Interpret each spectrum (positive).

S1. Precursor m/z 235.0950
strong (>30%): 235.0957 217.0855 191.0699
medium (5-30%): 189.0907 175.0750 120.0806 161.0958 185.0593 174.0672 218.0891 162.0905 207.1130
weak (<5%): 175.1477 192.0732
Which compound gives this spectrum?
Neutral losses: H2O to 217.0855, CH2O2 to 189.0907, C2H4O2 to 175.0750, C2H2O3 to 161.0958. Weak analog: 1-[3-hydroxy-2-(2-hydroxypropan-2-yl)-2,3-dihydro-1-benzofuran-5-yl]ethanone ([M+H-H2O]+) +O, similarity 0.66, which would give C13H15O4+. RT = 4.1 min

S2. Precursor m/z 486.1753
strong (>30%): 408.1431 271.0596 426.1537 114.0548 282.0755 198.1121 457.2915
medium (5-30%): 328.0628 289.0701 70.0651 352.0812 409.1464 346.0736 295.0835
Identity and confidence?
Neutral losses: C2H4O2 to 426.1537. By mass alone: 114.0548 C5H8NO2+, 70.0651 C4H8N+. Often a marker: 70.0651 (proline immonium); isomers are possible. Tentative formulas, best first: C26H32NO4S2+ 0.27. RT = 4.1 min

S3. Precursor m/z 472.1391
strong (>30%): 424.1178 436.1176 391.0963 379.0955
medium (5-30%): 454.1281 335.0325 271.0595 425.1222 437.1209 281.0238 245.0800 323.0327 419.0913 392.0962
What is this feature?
Neutral losses: H2O to 454.1281, 2 H2O to 436.1176. RT = 4.1 min

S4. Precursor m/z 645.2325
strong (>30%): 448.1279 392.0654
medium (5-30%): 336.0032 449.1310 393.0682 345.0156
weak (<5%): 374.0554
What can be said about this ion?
Best ion formula, uncertain: C33H39O13+. The selected precursor is its M+2 isotope peak. RT = 4.1 min

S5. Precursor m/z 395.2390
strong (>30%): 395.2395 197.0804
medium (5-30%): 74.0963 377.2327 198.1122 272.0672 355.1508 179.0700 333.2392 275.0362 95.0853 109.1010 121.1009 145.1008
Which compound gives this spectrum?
Likely formula C20H36O6 ([M+Na]+, ion C20H36NaO6+). This scan alone may not settle the call. (p = 0.82). RT = 4.1 min.
Assigned peaks: 395.2395: C20H36NaO6+ precursor; 333.2392: C19H34NaO3+ (CH2O3 lost); 197.0804: C10H13O4+ (C10H23NaO2 lost); 179.0700: C10H11O3+; 145.1008: C11H13+; 121.1009: C9H13+; 109.1010: C8H13+; 95.0853: C7H11+

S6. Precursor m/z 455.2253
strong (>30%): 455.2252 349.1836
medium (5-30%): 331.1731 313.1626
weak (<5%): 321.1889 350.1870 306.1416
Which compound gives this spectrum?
Tentatively CC(C)CC1NC(=O)C(C)N(C)C(=O)CNC(=O)C(C(O)c2ccccc2)N(C)C1=O or a related isomer (C22H32N4O5, [M+Na]+). (p = 0.52). RT = 4.2 min.
Assigned peaks: 455.2252: C22H32N4NaO5+ precursor; 349.1836: C15H26N4NaO4+ (C7H6O lost); 331.1731: C15H24N4NaO3+ (C7H8O2 lost); 321.1889: C14H26N4NaO3+ (C8H6O2 lost); 313.1626: C15H22N4NaO2+ (C7H10O3 lost); 306.1416: C13H21N3NaO4+ (C9H11NO lost)
Chance of each structure for C22H32N4O5 [M+Na]+: CC(C)CC1NC(=O)C(C)N(C)C(=O)CNC(=O)C(C(O)c2ccccc2)N(C)C1=O 0.52; something else 0.48

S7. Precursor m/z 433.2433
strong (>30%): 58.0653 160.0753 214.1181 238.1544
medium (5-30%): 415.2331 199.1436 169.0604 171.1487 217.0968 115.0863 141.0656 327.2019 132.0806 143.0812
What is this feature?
Tentatively CC(C)CC1NC(=O)C(C)N(C)C(=O)CNC(=O)C(C(O)c2ccccc2)N(C)C1=O or a related isomer (C22H32N4O5, [M+H]+). Likely class: Carboxylic acids and derivatives. (p = 0.66). RT = 4.2 min.
Assigned peaks: 415.2331: C22H31N4O4+ (H2O lost); 327.2019: C15H27N4O4+ (C7H6O lost); 238.1544: C12H20N3O2+ (C10H13NO3 lost); 217.0968: C12H13N2O2+; 214.1181: C9H16N3O3+; 199.1436: C10H19N2O2+; 171.1487: C9H19N2O+; 169.0604: C7H9N2O3+; 160.0753: C10H10NO+; 143.0812: C6H11N2O2+; 141.0656: C6H9N2O2+; 132.0806: C9H10N+; 115.0863: C5H11N2O+; 58.0653: C3H8N+
Chance of each structure for C22H32N4O5 [M+H]+: CC(C)CC1NC(=O)C(C)N(C)C(=O)CNC(=O)C(C(O)c2ccccc2)N(C)C1=O 0.66; something else 0.34

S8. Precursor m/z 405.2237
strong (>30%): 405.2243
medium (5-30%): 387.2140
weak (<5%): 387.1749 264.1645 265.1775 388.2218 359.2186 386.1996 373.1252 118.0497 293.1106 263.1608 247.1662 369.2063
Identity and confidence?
Best ion formula, uncertain: C21H34NaO6+. (p = 0.90). RT = 4.2 min.
Assigned peaks: 405.2243: C21H34NaO6+ precursor; 388.2218: C21H33NaO5+•; 387.2140: C21H32NaO5+ (H2O lost); 359.2186: C20H32NaO4+ (CH2O2 lost); 265.1775: C14H26NaO3+ (C7H8O3 lost); 263.1608: C14H24NaO3+ (C7H10O3 lost); 247.1662: C14H24NaO2+ (C7H10O4 lost)

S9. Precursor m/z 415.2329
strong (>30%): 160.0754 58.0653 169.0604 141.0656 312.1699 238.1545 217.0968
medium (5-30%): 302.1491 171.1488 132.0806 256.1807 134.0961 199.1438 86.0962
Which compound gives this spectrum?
Tentatively Tentoxin, CC(C)CC1NC(=O)C(C)N(C)C(=O)CNC(=O)C(=Cc2ccccc2)N(C)C1=O or a related isomer (C22H30N4O4, [M+H]+). Likely class: Carboxylic acids and derivatives. (p = 0.67). RT = 4.2 min.
Assigned peaks: 312.1699: C18H22N3O2+ (C4H9NO2 lost); 302.1491: C16H20N3O3+ (C6H11NO lost); 256.1807: C16H22N3+ (C6H9NO4 lost); 238.1545: C12H20N3O2+ (C10H11NO2 lost); 217.0968: C12H13N2O2+ (C10H18N2O2 lost); 199.1438: C10H19N2O2+; 171.1488: C9H19N2O+; 169.0604: C7H9N2O3+; 160.0754: C10H10NO+; 141.0656: C6H9N2O2+; 134.0961: C9H12N+; 132.0806: C9H10N+; 86.0962: C5H12N+; 58.0653: C3H8N+
Chance of each structure for C22H30N4O4 [M+H]+: Tentoxin, CC(C)CC1NC(=O)C(C)N(C)C(=O)CNC(=O)C(=Cc2ccccc2)N(C)C1=O 0.67; something else 0.33

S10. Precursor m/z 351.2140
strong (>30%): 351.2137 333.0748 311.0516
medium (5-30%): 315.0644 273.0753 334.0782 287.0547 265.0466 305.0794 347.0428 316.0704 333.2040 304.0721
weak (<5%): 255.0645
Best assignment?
The ion is C18H32NaO5+. This scan alone may not settle the call. Some main peaks are unassigned, so the spectrum may be mixed. RT = 4.2 min

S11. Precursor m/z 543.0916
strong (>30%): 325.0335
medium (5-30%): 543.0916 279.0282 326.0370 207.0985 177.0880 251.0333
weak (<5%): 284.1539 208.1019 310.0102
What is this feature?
Unassigned. RT = 4.2 min

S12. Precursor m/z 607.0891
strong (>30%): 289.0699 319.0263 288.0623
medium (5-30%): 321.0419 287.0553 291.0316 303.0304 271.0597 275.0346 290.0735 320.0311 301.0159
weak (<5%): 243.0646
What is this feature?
Best ion formula, uncertain: C30H23O12S+. (p = 0.81). RT = 4.2 min.
Assigned peaks: 321.0419: C15H13O6S+; 319.0263: C15H11O6S+; 301.0159: C15H9O5S+; 291.0316: C14H11O5S+; 289.0699: C15H13O6+; 288.0623: C15H12O6+•; 287.0553: C15H11O6+; 271.0597: C15H11O5+; 243.0646: C14H11O4+

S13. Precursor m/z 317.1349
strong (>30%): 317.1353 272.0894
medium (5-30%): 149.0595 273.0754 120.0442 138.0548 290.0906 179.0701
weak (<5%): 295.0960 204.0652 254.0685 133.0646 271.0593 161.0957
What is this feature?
The ion is C16H22NaO5+. This ion alone may not settle the call. RT = 4.2 min

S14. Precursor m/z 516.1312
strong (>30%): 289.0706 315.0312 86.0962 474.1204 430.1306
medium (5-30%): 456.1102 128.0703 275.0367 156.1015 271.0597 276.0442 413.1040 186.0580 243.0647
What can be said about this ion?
Neutral losses: C2H2O to 474.1204, C2H4O2 to 456.1102, C3H2O3 to 430.1306. By mass alone: 156.1015 C8H14NO2+, 128.0703 C6H10NO2+, 86.0962 C5H12N+. Often a marker: 86.0962 (leucine or isoleucine immonium); isomers are possible. Tentative formulas, best first: C25H26NO9S+ 0.46. RT = 4.2 min

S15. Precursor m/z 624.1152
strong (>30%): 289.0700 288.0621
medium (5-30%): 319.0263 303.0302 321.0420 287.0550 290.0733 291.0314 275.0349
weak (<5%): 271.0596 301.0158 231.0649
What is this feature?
Likely formula C30H22O12S ([M+NH4]+, ion C30H26NO12S+). (p = 0.76). RT = 4.2 min.
Assigned peaks: 321.0420: C15H13O6S+; 319.0263: C15H11O6S+; 301.0158: C15H9O5S+; 291.0314: C14H11O5S+; 289.0700: C15H13O6+; 288.0621: C15H12O6+•; 287.0550: C15H11O6+; 271.0596: C15H11O5+; 231.0649: C13H11O4+

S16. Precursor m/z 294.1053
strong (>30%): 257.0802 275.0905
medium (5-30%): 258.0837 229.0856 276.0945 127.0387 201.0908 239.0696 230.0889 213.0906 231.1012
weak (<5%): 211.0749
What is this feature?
Likely formula C15H16O6 ([M+H]+, ion C15H17O6+). The selected precursor is its M+1 isotope peak. (p = 0.71). RT = 4.2 min

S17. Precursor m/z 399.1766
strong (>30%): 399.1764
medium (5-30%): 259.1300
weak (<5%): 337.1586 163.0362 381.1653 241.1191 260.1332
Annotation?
Likely formula C21H28O6 ([M+Na]+, ion C21H28NaO6+). (p = 0.89). RT = 4.3 min.
Assigned peaks: 399.1764: C21H28NaO6+ precursor; 381.1653: C21H26NaO5+ (H2O lost); 259.1300: C14H20NaO3+ (C7H8O3 lost); 241.1191: C14H18NaO2+ (C7H10O4 lost); 163.0362: C7H8NaO3+
Chance of each structure for C21H28O6 [M+Na]+: Talarolutin C, CC1CC(=O)C2=C(O1)OC1(C)CCC3(O)C(C)(C)C4OC4C(=O)C3(C)C1C2 0.13; CC1CC2=C(CC3C(C)(CCC4(O)C(C)(C)C5OC5C(=O)C34C)O2)C(=O)O1 0.05; something else 0.82

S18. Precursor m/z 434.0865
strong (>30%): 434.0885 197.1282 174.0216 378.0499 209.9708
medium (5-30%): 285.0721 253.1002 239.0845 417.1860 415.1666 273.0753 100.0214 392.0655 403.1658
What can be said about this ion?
No annotation. RT = 4.3 min

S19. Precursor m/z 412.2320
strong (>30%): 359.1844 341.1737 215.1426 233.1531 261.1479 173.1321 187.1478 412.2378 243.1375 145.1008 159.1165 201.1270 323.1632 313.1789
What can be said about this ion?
Tentative formulas, best first: C21H34NO7+ 0.82. If C21H34NO7+: assigned ions: 359.1844 C21H27O5+, 341.1737 C21H25O4+, 323.1632 C21H23O3+, 313.1789 C20H25O3+, 261.1479 C16H21O3+, 233.1531 C15H21O2+, 215.1426 C15H19O+, 201.1270 C14H17O+, 187.1478 C14H19+, 173.1321 C13H17+, 159.1165 C12H15+, 145.1008 C11H13+. RT = 4.3 min

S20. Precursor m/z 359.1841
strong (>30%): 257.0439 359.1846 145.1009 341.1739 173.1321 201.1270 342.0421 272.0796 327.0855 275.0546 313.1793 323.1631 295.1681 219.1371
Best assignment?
Neutral losses: H2O to 341.1739, 2 H2O to 323.1631, CH2O2 to 313.1793, CH2O2 + H2O to 295.1681. By mass alone: 173.1321 C13H17+, 145.1009 C11H13+. RT = 4.3 min

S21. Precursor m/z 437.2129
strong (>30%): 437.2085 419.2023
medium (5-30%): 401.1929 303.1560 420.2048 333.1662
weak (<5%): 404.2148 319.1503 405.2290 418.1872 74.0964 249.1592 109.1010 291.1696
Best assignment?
Neutral losses: H2O to 419.2023, 2 H2O to 401.1929. By mass alone: 109.1010 C8H13+, 74.0964 C4H12N+. RT = 4.3 min

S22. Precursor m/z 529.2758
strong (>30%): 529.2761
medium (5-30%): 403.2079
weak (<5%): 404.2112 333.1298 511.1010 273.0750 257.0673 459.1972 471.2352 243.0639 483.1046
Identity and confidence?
Best ion formula, uncertain: C28H42NaO8+. (p = 0.72). RT = 4.3 min.
Assigned peaks: 529.2761: C28H42NaO8+ precursor; 471.2352: C25H36NaO7+ (C3H6O lost); 459.1972: C23H32NaO8+ (C5H10 lost); 403.2079: C21H32NaO6+ (C7H10O2 lost); 333.1298: C16H22NaO6+ (C12H20O2 lost); 273.0750: C15H13O5+; 243.0639: C14H11O4+

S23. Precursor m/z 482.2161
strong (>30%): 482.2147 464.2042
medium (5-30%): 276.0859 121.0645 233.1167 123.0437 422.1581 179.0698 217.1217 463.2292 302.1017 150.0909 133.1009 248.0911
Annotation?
Likely formula C27H31NO7 ([M+H]+, ion C27H32NO7+). (p = 0.81). RT = 4.3 min.
Assigned peaks: 482.2147: C27H32NO7+ precursor; 422.1581: C24H24NO6+ (C3H8O lost); 302.1017: C16H16NO5+ (C11H16O2 lost); 276.0859: C14H14NO5+; 248.0911: C13H14NO4+; 233.1167: C14H17O3+; 217.1217: C14H17O2+; 179.0698: C10H11O3+; 150.0909: C9H12NO+; 133.1009: C10H13+; 123.0437: C7H7O2+; 121.0645: C8H9O+

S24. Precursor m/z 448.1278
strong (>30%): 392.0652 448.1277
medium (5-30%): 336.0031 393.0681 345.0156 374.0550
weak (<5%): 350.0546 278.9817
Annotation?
Likely metal adduct ion. (p = 0.50). RT = 4.3 min

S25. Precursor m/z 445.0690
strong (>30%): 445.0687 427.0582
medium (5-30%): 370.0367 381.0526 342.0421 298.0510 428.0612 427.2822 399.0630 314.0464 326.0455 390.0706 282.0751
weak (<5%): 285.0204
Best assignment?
Best ion formula, uncertain: C20H17N2O8S+. (p = 0.81). RT = 4.3 min.
Assigned peaks: 445.0687: C20H17N2O8S+ precursor; 427.0582: C20H15N2O7S+ (H2O lost); 399.0630: C19H15N2O6S+ (CH2O2 lost); 381.0526: C19H13N2O5S+ (CH2O2 + H2O lost); 370.0367: C18H12NO6S+ (C2H5NO2 lost); 342.0421: C17H12NO5S+ (C3H5NO3 lost); 285.0204: C15H9O4S+ (C5H8N2O4 lost); 282.0751: C16H12NO4+ (C4H5NO4S lost)

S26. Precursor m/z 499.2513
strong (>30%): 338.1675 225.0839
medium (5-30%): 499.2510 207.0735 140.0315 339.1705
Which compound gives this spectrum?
Best ion formula, uncertain: C24H36N4NaO6+. (p = 0.54). RT = 4.3 min.
Assigned peaks: 499.2510: C24H36N4NaO6+ precursor; 338.1675: C14H25N3NaO5+ (C10H11NO lost); 225.0839: C8H14N2NaO4+; 207.0735: C8H12N2NaO3+; 140.0315: C4H7NNaO3+

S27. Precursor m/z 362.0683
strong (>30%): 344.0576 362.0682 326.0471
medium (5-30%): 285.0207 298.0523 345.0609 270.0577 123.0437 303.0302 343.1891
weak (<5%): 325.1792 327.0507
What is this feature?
Likely formula C17H15NO6S ([M+H]+, ion C17H16NO6S+). (p = 0.84). RT = 4.3 min.
Assigned peaks: 362.0682: C17H16NO6S+ precursor; 344.0576: C17H14NO5S+ (H2O lost); 326.0471: C17H12NO4S+ (2 H2O lost); 298.0523: C16H12NO3S+ (CH2O2 + H2O lost); 285.0207: C15H9O4S+ (C2H7NO2 lost); 270.0577: C15H12NO2S+ (C2H4O4 lost); 123.0437: C7H7O2+

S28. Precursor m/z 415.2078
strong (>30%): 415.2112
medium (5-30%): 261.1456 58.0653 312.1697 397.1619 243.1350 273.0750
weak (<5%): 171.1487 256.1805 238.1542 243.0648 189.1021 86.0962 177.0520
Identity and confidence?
By mass alone: 171.1487 C9H19N2O+, 86.0962 C5H12N+, 58.0653 C3H8N+. Often a marker: 86.0962 (leucine or isoleucine immonium); isomers are possible. Tentative formulas, best first: C20H27N6O4+ 0.25. RT = 4.3 min

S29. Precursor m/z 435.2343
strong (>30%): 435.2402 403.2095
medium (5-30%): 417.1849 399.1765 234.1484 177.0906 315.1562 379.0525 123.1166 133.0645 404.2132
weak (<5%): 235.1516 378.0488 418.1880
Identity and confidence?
By mass alone: 123.1166 C9H15+. RT = 4.3 min

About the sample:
Source: Alternaria
Mass spectrometer: Q Exactive
Preparation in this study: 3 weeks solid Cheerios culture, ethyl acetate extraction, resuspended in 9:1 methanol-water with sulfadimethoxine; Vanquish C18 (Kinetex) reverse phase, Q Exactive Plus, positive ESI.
Extract: ethyl acetate
Time: 3 weeks
Method: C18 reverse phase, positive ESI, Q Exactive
Material: fungal culture extract
Title: Chemical and Genetic Fungal Diversity
Keywords: LCMS, ALTERNARIA
